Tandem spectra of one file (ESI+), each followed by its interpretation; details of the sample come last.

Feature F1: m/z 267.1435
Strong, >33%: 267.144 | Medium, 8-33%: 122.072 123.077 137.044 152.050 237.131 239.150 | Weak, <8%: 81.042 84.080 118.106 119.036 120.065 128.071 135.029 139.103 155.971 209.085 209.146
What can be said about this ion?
Fragments with one fitting formula: 128.071 C6H10NO2+, 120.065 C4H10NO3+, 84.080 C5H10N+. Often a marker: 84.080 (lysine or pipecolate immonium); isomers are possible. Retention 0.7 min.

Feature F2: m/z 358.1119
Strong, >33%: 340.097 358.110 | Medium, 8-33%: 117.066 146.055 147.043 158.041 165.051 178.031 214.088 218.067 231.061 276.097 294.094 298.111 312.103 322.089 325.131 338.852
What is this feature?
Neutral losses: 2 H2O to 322.089, CH2O2 + H2O to 294.094. Retention 0.7 min.

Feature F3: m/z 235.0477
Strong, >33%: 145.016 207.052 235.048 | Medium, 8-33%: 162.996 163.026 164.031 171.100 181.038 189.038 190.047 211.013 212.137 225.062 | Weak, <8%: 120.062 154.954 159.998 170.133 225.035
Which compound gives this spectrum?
Likely metal adduct ion. This scan alone may not settle the call. Confidence 0.86. Retention 0.8 min.

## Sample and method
Organism: Homo sapiens
Instrument: maXis
Study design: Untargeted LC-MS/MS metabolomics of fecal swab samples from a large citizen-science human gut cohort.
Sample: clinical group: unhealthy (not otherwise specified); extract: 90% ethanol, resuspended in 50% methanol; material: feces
Data set: AmericanGut3K dataset
